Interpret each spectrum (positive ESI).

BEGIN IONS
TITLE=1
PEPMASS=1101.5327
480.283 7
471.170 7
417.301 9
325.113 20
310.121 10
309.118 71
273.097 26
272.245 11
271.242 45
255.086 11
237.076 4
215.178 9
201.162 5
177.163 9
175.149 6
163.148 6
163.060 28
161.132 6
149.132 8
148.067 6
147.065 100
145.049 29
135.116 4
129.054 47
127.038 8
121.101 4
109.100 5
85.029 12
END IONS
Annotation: [M+H]+ of C50H84O26; a weak lead is C=CC(C)(CCC=C(C)CCC=C(C)CCC=C(C)COC1OC(COC2OC(C)C(O)C(O)C2O)C(O)C(O)C1OC1OC(CO)C(O)C(O)C1O)OC1OC(CO)C(OC2OC(CO)C(O)C(O)C2O)C(O)C1O or something close to it. Likely class: Prenol lipids. RT = 4.8 min.
Fragment ions: m/z 471.170 C18H31O14+; m/z 417.301 C26H41O4+; m/z 325.113 C12H21O10+; m/z 309.118 C12H21O9+; m/z 273.097 C12H17O7+; m/z 271.242 C20H31+; m/z 255.086 C12H15O6+; m/z 237.076 C12H13O5+; m/z 177.163 C13H21+; m/z 175.149 C13H19+; m/z 163.148 C12H19+; m/z 163.060 C6H11O5+; m/z 161.132 C12H17+; m/z 149.132 C11H17+; m/z 147.065 C6H11O4+; m/z 145.049 C6H9O4+; m/z 135.116 C10H15+; m/z 129.054 C6H9O3+; m/z 127.038 C6H7O3+; m/z 121.101 C9H13+; m/z 109.100 C8H13+; m/z 85.029 C4H5O2+
Possible structures for C50H84O26 [M+H]+ (probability): C=CC(C)(CCC=C(C)CCC=C(C)CCC=C(C)COC1OC(COC2OC(C)C(O)C(O)C2O)C(O)C(O)C1OC1OC(CO)C(O)C(O)C1O)OC1OC(CO)C(O)C(O)C1OC1OC(CO)C(O)C(O)C1O, p=0.20; Capsianoside III, C=CC(C)(CCC=C(C)CCC=C(C)CCC=C(C)COC1OC(CO)C(O)C(O)C1OC1OC(COC2OC(C)C(O)C(O)C2O)C(O)C(O)C1O)OC1OC(CO)C(O)C(O)C1OC1OC(CO)C(O)C(O)C1O, p=0.17; C=CC(C)(CCC=C(C)CCC=C(C)CCC=C(C)COC1OC(COC2OC(C)C(O)C(O)C2O)C(O)C(O)C1OC1OC(CO)C(O)C(O)C1O)OC1OC(CO)C(OC2OC(CO)C(O)C(O)C2O)C(O)C1O, p=0.05; C=CC(C)(CCC=C(C)CCC=C(C)C(O)CC=C(C)COC1OC(COC2OC(C)C(O)C(O)C2O)C(OC2OC(C)C(O)C(O)C2O)C(O)C1O)OC1OC(CO)C(O)C(O)C1OC1OC(CO)C(O)C(O)C1O, p=0.04; not listed, p=0.54

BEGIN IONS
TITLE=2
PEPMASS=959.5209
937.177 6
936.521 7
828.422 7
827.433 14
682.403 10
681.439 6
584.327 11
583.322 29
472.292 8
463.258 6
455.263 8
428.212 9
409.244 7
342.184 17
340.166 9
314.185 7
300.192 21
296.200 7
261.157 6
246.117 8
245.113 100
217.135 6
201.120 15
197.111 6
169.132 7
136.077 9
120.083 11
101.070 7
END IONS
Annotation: The ion is C48H79O19+. This scan alone may not settle the call. Much of the strong signal is not assigned to this ion. RT = 5.1 min

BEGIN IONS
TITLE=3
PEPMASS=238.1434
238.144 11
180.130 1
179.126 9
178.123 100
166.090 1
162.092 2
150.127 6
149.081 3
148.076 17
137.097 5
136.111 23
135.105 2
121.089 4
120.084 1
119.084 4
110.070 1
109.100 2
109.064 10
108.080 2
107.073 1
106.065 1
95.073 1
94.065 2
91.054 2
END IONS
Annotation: C13H20NO3+; most likely C13H19NO3 as [M+H]+. No structure assigned. RT = 5.4 min.
Fragment ions: m/z 238.144 C13H20NO3+ (precursor); m/z 178.123 C11H16NO+ (loss of C2H4O2); m/z 150.127 C10H16N+ (loss of C3H4O3); m/z 148.076 C9H10NO+ (loss of C4H10O2); m/z 137.097 C9H13O+; m/z 136.111 C9H14N+; m/z 109.064 C7H9O+

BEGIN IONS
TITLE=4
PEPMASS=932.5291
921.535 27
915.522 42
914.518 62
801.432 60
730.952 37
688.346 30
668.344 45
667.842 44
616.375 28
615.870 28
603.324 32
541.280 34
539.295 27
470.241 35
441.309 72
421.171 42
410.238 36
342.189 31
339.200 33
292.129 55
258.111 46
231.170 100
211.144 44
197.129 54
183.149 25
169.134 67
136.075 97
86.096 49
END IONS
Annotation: Ion formula probably C45H74N9O10S+. The call may need more than this one scan. RT = 5.5 min.
Fragment ions: m/z 915.522 C45H73N9O9S+•; m/z 914.518 C45H72N9O9S+ (loss of H2O); m/z 339.200 C15H31O8+; m/z 231.170 C11H23N2O3+; m/z 183.149 C10H19N2O+; m/z 169.134 C9H17N2O+; m/z 136.075 C8H10NO+; m/z 86.096 C5H12N+

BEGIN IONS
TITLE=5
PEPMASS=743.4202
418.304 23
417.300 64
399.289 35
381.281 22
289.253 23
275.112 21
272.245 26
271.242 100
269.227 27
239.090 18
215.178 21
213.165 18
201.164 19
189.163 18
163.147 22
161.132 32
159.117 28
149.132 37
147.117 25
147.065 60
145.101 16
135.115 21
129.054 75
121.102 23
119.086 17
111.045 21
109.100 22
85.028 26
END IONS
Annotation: C38H63O14+; most likely C38H62O14 as [M+H]+. No structure assigned. Likely class: Prenol lipids. RT = 5.7 min.
Fragment ions: m/z 417.300 C26H41O4+; m/z 399.289 C26H39O3+; m/z 289.253 C20H33O+; m/z 275.112 C12H19O7+; m/z 271.242 C20H31+; m/z 269.227 C20H29+; m/z 239.090 C12H15O5+; m/z 215.178 C16H23+; m/z 201.164 C15H21+; m/z 189.163 C14H21+; m/z 163.147 C12H19+; m/z 161.132 C12H17+; m/z 159.117 C12H15+; m/z 149.132 C11H17+; m/z 147.117 C11H15+; m/z 147.065 C6H11O4+; m/z 145.101 C11H13+; m/z 129.054 C6H9O3+; m/z 121.102 C9H13+; m/z 119.086 C9H11+; m/z 111.045 C6H7O2+; m/z 85.028 C4H5O2+

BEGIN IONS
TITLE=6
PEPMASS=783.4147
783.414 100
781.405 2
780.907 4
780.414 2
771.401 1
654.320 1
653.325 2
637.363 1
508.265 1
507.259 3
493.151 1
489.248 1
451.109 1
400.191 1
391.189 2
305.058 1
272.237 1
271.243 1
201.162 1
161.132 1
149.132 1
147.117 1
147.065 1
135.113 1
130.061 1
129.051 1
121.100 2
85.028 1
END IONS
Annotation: The ion is C38H64NaO15+. Another ion of the same compound would help confirm this. RT = 5.7 min

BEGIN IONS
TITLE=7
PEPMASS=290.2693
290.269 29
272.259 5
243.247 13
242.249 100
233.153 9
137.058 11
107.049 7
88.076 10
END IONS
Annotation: C16H36NO3+; most likely C16H35NO3 as [M+H]+. No structure assigned. Likely class: Organonitrogen compounds. RT = 5.8 min.
Fragment ions: m/z 290.269 C16H36NO3+ (precursor); m/z 272.259 C16H34NO2+ (loss of H2O); m/z 242.249 C15H32NO+ (loss of CH4O2); m/z 88.076 C4H10NO+
Possible structures for C16H35NO3 [M+H]+ (probability): N,N-bis(2-hydroxyethyl)dodecan-1-amine oxide, CCCCCCCCCCCC[N+]([O-])(CCO)CCO, p=0.46; not listed, p=0.54

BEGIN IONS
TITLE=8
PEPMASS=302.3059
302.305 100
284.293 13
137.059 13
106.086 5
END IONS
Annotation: The ion is C18H40NO2+. RT = 6.4 min

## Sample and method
Source given for the study: food metagenome
MS platform: maXis
This injection: method: C18 reverse phase, positive ESI, maXis Impact HD; extract: ethanol-water; material: food
Project: GFOP - Food - Plate1-26;28
Accession: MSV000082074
